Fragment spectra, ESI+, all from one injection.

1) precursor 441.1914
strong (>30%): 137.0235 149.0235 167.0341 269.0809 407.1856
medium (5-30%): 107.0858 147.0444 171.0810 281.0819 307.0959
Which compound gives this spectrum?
Likely formula C25H28O7 ([M+H]+, ion C25H29O7+). (p = 0.77). Elutes at 185 s.
Peaks: 107.0858: C8H11+ | 137.0235: C7H5O3+ | 147.0444: C9H7O2+ | 149.0235: C8H5O3+ | 167.0341: C8H7O4+ | 171.0810: C12H11O+ | 269.0809: C16H13O4+ | 281.0819: C17H13O4+

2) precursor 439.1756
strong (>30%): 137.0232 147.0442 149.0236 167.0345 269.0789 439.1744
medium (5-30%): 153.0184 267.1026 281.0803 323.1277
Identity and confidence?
Ion formula probably C25H27O7+. (p = 0.85). Elutes at 176 s.
Peaks: 137.0232: C7H5O3+ | 147.0442: C9H7O2+ | 149.0236: C8H5O3+ | 153.0184: C7H5O4+ | 167.0345: C8H7O4+ | 267.1026: C17H15O3+ | 323.1277: C20H19O4+ | 439.1744: precursor

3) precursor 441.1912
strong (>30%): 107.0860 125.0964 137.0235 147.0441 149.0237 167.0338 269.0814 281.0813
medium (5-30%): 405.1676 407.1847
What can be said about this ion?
Likely formula C25H28O7 ([M+H]+, ion C25H29O7+). (p = 0.78). Elutes at 168 s.
Peaks: 107.0860: C8H11+ | 125.0964: C8H13O+ | 137.0235: C7H5O3+ | 147.0441: C9H7O2+ | 149.0237: C8H5O3+ | 167.0338: C8H7O4+ | 269.0814: C16H13O4+ | 281.0813: C17H13O4+

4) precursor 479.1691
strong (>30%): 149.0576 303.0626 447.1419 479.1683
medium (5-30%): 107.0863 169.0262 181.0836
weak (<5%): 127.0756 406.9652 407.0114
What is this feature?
Likely formula C25H28O8 ([M+Na]+, ion C25H28NaO8+). This ion alone may not settle the call. (p = 0.78). Elutes at 190 s.
Peaks: 107.0863: C8H11+ | 127.0756: C7H11O2+ | 149.0576: C7H10NaO2+ | 169.0262: C9H6NaO2+ | 181.0836: C8H14NaO3+ | 447.1419: C24H24NaO7+ (loss of CH4O) | 479.1683: precursor

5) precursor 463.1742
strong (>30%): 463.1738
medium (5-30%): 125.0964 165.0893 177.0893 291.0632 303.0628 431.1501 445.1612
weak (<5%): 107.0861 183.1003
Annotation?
Likely formula C25H28O7 ([M+Na]+, ion C25H28NaO7+). (p = 0.81). Elutes at 185 s.
Peaks: 107.0861: C8H11+ | 125.0964: C8H13O+ | 165.0893: C8H14NaO2+ | 177.0893: C9H14NaO2+ | 183.1003: C8H16NaO3+ | 291.0632: C16H12NaO4+ | 303.0628: C17H12NaO4+ | 463.1738: precursor

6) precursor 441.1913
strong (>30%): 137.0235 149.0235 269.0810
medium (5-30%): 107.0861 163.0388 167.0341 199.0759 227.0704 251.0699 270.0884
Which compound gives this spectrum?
Likely formula C25H28O7 ([M+H]+, ion C25H29O7+). (p = 0.72). Elutes at 190 s.
Peaks: 107.0861: C8H11+ | 137.0235: C7H5O3+ | 149.0235: C8H5O3+ | 163.0388: C9H7O3+ | 167.0341: C8H7O4+ | 199.0759: C13H11O2+ | 227.0704: C14H11O3+ | 269.0810: C16H13O4+

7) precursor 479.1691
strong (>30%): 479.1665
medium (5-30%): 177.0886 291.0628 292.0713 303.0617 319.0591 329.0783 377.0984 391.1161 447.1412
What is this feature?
Likely formula C25H28O8 ([M+Na]+, ion C25H28NaO8+). This ion alone may not settle the call. (p = 0.77). Elutes at 179 s.
Peaks: 177.0886: C9H14NaO2+ | 291.0628: C16H12NaO4+ | 292.0713: C16H13NaO4+• | 319.0591: C17H12NaO5+ | 329.0783: C19H14NaO4+ | 391.1161: C21H20NaO6+ (loss of C4H8O2) | 479.1665: precursor

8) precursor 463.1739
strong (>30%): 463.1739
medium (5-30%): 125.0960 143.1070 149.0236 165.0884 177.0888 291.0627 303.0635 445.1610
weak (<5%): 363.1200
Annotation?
Likely formula C25H28O7 ([M+Na]+, ion C25H28NaO7+). (p = 0.80). Elutes at 187 s.
Peaks: 125.0960: C8H13O+ | 143.1070: C8H15O2+ | 149.0236: C8H5O3+ | 165.0884: C8H14NaO2+ | 177.0888: C9H14NaO2+ | 291.0627: C16H12NaO4+ | 303.0635: C17H12NaO4+ | 463.1739: precursor

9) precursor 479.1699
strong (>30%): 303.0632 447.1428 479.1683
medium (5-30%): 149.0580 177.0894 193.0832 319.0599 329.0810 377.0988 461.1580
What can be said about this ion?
Likely formula C25H28O8 ([M+Na]+, ion C25H28NaO8+). This ion alone may not settle the call. (p = 0.81). Elutes at 174 s.
Peaks: 149.0580: C7H10NaO2+ | 177.0894: C9H14NaO2+ | 193.0832: C9H14NaO3+ | 303.0632: C17H12NaO4+ | 319.0599: C17H12NaO5+ | 447.1428: C24H24NaO7+ (loss of CH4O) | 461.1580: C25H26NaO7+ (loss of H2O) | 479.1683: precursor

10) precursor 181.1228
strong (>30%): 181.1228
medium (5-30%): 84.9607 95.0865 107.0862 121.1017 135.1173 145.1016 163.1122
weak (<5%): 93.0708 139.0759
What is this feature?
[M+H]+ of C11H16O2, probably Dihydroactinidiolide, CC1(C)CCCC2(C)OC(=O)C=C12. Likely class: Benzofurans. (p = 0.83). Elutes at 170 s.
Structure candidates for C11H16O2 [M+H]+, most likely first: 0.83 Dihydroactinidiolide, CC1(C)CCCC2(C)OC(=O)C=C12 | 0.17 other
Peaks: 93.0708: C7H9+ (loss of C4H8O2) | 95.0865: C7H11+ (loss of C4H6O2) | 107.0862: C8H11+ (loss of C3H6O2) | 121.1017: C9H13+ (loss of C2H4O2) | 135.1173: C10H15+ (loss of CH2O2) | 139.0759: C8H11O2+ (loss of C3H6) | 145.1016: C11H13+ (loss of 2 H2O) | 163.1122: C11H15O+ (loss of H2O) | 181.1228: precursor

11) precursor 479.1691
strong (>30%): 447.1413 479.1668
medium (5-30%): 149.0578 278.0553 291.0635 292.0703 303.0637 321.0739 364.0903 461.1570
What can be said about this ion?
Likely formula C25H28O8 ([M+Na]+, ion C25H28NaO8+). This ion alone may not settle the call. (p = 0.83). Elutes at 183 s.
Peaks: 149.0578: C7H10NaO2+ | 291.0635: C16H12NaO4+ | 303.0637: C17H12NaO4+ | 321.0739: C17H14NaO5+ | 447.1413: C24H24NaO7+ (loss of CH4O) | 461.1570: C25H26NaO7+ (loss of H2O) | 479.1668: precursor

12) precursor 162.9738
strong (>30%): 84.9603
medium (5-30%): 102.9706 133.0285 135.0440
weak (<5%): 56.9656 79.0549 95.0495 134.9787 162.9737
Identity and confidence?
Reads as calcium adduct ion (CaC3H7O3S+). (p = 0.60). Elutes at 175 s.

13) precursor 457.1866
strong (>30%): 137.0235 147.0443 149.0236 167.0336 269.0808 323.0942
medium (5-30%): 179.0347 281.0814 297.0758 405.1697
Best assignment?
Likely formula C25H28O8 ([M+H]+, ion C25H29O8+). (p = 0.85). Elutes at 184 s.
Peaks: 137.0235: C7H5O3+ | 147.0443: C9H7O2+ | 149.0236: C8H5O3+ | 167.0336: C8H7O4+ | 179.0347: C9H7O4+ | 269.0808: C16H13O4+ | 281.0814: C17H13O4+ | 297.0758: C17H13O5+

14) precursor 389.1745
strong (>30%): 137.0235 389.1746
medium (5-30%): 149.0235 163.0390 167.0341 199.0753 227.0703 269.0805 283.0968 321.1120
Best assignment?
Ion formula probably C25H25O4+. (p = 0.53). Elutes at 189 s.
Peaks: 137.0235: C7H5O3+ | 149.0235: C8H5O3+ | 163.0390: C9H7O3+ | 167.0341: C8H7O4+ | 199.0753: C13H11O2+ | 227.0703: C14H11O3+ | 283.0968: C17H15O4+ | 321.1120: C20H17O4+ (loss of C5H8) | 389.1746: precursor

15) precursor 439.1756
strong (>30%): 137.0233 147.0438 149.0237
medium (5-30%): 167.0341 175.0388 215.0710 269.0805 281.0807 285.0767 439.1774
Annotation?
Likely formula C25H26O7 ([M+H]+, ion C25H27O7+). (p = 0.82). Elutes at 168 s.
Peaks: 137.0233: C7H5O3+ | 147.0438: C9H7O2+ | 149.0237: C8H5O3+ | 167.0341: C8H7O4+ | 175.0388: C10H7O3+ | 215.0710: C13H11O3+ | 281.0807: C17H13O4+ | 285.0767: C16H13O5+ | 439.1774: precursor

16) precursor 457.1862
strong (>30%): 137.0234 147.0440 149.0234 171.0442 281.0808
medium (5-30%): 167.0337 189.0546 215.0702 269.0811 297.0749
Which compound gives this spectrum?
Likely formula C25H28O8 ([M+H]+, ion C25H29O8+). (p = 0.89). Elutes at 174 s.
Peaks: 137.0234: C7H5O3+ | 147.0440: C9H7O2+ | 149.0234: C8H5O3+ | 167.0337: C8H7O4+ | 171.0442: C11H7O2+ | 189.0546: C11H9O3+ | 215.0702: C13H11O3+ | 269.0811: C16H13O4+ | 281.0808: C17H13O4+

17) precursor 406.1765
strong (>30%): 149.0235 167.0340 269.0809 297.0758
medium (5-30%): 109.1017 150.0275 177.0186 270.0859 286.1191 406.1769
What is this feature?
Ranked ion formulas (unconfirmed): C23H24N3O4+, score 0.82. The first would be C23H23N3O4 as [M+H]+. Assuming C23H24N3O4+: peaks explained: 286.1191 C15H16N3O3+, 269.0809 C16H13O4+, 177.0186 C9H5O4+, 167.0340 C8H7O4+, 149.0235 C8H5O3+, 109.1017 C8H13+. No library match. Elutes at 189 s.

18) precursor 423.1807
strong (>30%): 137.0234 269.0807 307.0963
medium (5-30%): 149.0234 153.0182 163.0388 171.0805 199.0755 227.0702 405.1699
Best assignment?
Ion formula C25H27O6+; adduct and structure open. Likely class: Flavonoids. This scan alone may not settle the call. (p = 0.92). Elutes at 184 s.
Peaks: 137.0234: C7H5O3+ | 149.0234: C8H5O3+ | 153.0182: C7H5O4+ | 163.0388: C9H7O3+ | 171.0805: C12H11O+ | 199.0755: C13H11O2+ | 227.0702: C14H11O3+ | 269.0807: C16H13O4+ | 405.1699: C25H25O5+ (loss of H2O)

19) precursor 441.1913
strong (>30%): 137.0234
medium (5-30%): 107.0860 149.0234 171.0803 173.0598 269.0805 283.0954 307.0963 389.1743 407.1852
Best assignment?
Ion formula probably C25H29O7+. (p = 0.87). Elutes at 188 s.
Peaks: 107.0860: C8H11+ | 137.0234: C7H5O3+ | 149.0234: C8H5O3+ | 171.0803: C12H11O+ | 173.0598: C11H9O2+

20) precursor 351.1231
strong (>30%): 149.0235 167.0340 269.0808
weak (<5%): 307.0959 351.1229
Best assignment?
Ion formula probably C21H19O5+. (p = 0.73). Elutes at 187 s.
Peaks: 149.0235: C8H5O3+ | 167.0340: C8H7O4+ | 269.0808: C16H13O4+ (loss of C5H6O) | 351.1229: precursor

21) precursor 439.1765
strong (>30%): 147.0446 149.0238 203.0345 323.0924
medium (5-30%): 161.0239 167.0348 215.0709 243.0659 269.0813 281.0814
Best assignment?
Likely formula C25H26O7 ([M+H]+, ion C25H27O7+). This scan alone may not settle the call. (p = 0.76). Elutes at 170 s.
Peaks: 147.0446: C9H7O2+ | 149.0238: C8H5O3+ | 161.0239: C9H5O3+ | 167.0348: C8H7O4+ | 203.0345: C11H7O4+ | 215.0709: C13H11O3+ | 243.0659: C14H11O4+ | 269.0813: C16H13O4+ | 281.0814: C17H13O4+ | 323.0924: C19H15O5+

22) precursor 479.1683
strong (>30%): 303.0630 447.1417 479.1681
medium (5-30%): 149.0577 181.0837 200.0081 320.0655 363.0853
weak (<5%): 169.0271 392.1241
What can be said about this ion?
Likely formula C25H28O8 ([M+Na]+, ion C25H28NaO8+). This ion alone may not settle the call. (p = 0.86). Elutes at 171 s.
Peaks: 149.0577: C7H10NaO2+ | 181.0837: C8H14NaO3+ | 303.0630: C17H12NaO4+ | 320.0655: C17H13NaO5+• | 363.0853: C19H16NaO6+ | 447.1417: C24H24NaO7+ (loss of CH4O) | 479.1681: precursor

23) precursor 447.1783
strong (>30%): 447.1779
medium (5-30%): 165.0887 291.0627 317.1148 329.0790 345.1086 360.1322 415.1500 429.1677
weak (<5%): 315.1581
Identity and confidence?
Ion formula probably C25H28NaO6+. (p = 0.63). Elutes at 184 s.
Peaks: 165.0887: C8H14NaO2+ | 291.0627: C16H12NaO4+ | 315.1581: C17H24NaO4+ | 317.1148: C19H18NaO3+ | 329.0790: C19H14NaO4+ | 429.1677: C25H26NaO5+ (loss of H2O) | 447.1779: precursor

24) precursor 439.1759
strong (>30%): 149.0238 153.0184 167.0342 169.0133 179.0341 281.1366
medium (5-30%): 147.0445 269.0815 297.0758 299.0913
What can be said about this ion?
Likely formula C25H26O7 ([M+H]+, ion C25H27O7+). (p = 0.71). Elutes at 182 s.
Peaks: 147.0445: C9H7O2+ | 149.0238: C8H5O3+ | 153.0184: C7H5O4+ | 167.0342: C8H7O4+ | 169.0133: C7H5O5+ | 179.0341: C9H7O4+ | 269.0815: C16H13O4+ | 297.0758: C17H13O5+ | 299.0913: C17H15O5+

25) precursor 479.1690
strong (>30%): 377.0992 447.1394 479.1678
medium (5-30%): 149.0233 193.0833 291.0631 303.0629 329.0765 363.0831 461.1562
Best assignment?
Ion formula C25H28NaO8+; adduct and structure open. This ion alone may not settle the call. Elutes at 176 s.

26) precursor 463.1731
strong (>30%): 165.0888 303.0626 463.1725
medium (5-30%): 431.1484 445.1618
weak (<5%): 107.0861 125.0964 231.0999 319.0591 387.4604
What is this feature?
Likely formula C25H28O7 ([M+Na]+, ion C25H28NaO7+). Elutes at 178 s.

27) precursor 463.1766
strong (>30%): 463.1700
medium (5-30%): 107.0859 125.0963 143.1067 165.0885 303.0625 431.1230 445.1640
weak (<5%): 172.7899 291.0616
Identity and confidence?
Small ions: 125.0963 C8H13O+, 107.0859 C8H11+. Formula: undetermined. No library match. Elutes at 182 s.

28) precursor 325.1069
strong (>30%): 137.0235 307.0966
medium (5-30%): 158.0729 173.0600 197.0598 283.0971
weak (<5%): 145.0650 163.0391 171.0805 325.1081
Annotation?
Likely formula C19H16O5 ([M+H]+, ion C19H17O5+). (p = 0.71). Elutes at 186 s.
Peaks: 137.0235: C7H5O3+ | 145.0650: C10H9O+ | 171.0805: C12H11O+ | 173.0600: C11H9O2+ | 197.0598: C13H9O2+ | 283.0971: C17H15O4+ (loss of C2H2O) | 307.0966: C19H15O4+ (loss of H2O) | 325.1081: precursor

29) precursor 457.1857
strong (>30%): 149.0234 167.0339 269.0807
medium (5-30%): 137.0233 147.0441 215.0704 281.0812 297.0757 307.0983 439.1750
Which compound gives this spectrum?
Likely formula C25H28O8 ([M+H]+, ion C25H29O8+). (p = 0.86). Elutes at 179 s.
Peaks: 137.0233: C7H5O3+ | 147.0441: C9H7O2+ | 149.0234: C8H5O3+ | 167.0339: C8H7O4+ | 215.0704: C13H11O3+ | 281.0812: C17H13O4+ | 297.0757: C17H13O5+ | 307.0983: C19H15O4+ | 439.1750: C25H27O7+ (loss of H2O)

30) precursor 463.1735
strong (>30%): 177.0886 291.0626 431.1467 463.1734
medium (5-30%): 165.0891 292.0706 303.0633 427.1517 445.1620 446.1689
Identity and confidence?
Ion formula probably C25H28NaO7+. (p = 0.56). Elutes at 190 s.
Peaks: 165.0891: C8H14NaO2+ | 177.0886: C9H14NaO2+ | 292.0706: C16H13NaO4+• | 303.0633: C17H12NaO4+ | 431.1467: C24H24NaO6+ (loss of CH4O) | 445.1620: C25H26NaO6+ (loss of H2O) | 463.1734: precursor

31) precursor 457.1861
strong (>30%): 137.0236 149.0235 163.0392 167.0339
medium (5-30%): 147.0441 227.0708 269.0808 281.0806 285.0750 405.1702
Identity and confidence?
Likely formula C25H28O8 ([M+H]+, ion C25H29O8+). (p = 0.84). Elutes at 191 s.
Peaks: 137.0236: C7H5O3+ | 147.0441: C9H7O2+ | 149.0235: C8H5O3+ | 163.0392: C9H7O3+ | 167.0339: C8H7O4+ | 227.0708: C14H11O3+ | 269.0808: C16H13O4+

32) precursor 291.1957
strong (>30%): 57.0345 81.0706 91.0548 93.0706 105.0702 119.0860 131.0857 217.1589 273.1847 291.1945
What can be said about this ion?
Small ions: 131.0857 C10H11+, 119.0860 C9H11+, 105.0702 C8H9+, 93.0706 C7H9+, 91.0548 C7H7+, 81.0706 C6H9+. Often a marker: 91.0548 (benzyl or tropylium); isomers are possible. Formula: undetermined. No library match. Elutes at 187 s.

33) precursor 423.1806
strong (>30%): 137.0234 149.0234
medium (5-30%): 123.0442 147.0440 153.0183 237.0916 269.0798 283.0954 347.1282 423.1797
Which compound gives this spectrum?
Ion formula C25H27O6+; adduct and structure open. This scan alone may not settle the call. (p = 0.95). Elutes at 187 s.
Peaks: 123.0442: C7H7O2+ | 137.0234: C7H5O3+ | 147.0440: C9H7O2+ | 149.0234: C8H5O3+ | 153.0183: C7H5O4+ | 237.0916: C16H13O2+ | 347.1282: C22H19O4+ (loss of C3H8O2) | 423.1797: precursor

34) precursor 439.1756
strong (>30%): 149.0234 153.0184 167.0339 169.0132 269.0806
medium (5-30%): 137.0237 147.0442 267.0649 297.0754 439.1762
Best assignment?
Likely formula C25H26O7 ([M+H]+, ion C25H27O7+). (p = 0.73). Elutes at 179 s.
Peaks: 137.0237: C7H5O3+ | 147.0442: C9H7O2+ | 149.0234: C8H5O3+ | 153.0184: C7H5O4+ | 167.0339: C8H7O4+ | 169.0132: C7H5O5+ | 439.1762: precursor

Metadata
Organism: Baliospermum solanifolium
Instrument: Q Exactive
Preparation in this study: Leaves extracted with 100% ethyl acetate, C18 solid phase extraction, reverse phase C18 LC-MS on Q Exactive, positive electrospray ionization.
Material: leaves
Method: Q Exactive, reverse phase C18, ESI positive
Extract: ethyl acetate (100%)
Dataset: sdiv ecometabolomics toydataset
